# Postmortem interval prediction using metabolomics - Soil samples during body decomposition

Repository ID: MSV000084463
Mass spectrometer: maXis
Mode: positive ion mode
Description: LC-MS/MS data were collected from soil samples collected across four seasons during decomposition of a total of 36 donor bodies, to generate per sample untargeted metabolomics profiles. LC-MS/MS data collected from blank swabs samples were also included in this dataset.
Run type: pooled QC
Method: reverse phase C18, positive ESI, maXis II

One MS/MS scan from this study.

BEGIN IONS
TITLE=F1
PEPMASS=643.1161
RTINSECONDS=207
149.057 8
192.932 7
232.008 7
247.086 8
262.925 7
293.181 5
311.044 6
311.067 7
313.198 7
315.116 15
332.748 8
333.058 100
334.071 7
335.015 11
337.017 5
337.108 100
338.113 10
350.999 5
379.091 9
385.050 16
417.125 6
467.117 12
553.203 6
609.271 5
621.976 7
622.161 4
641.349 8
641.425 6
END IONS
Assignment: No formula scored well. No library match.
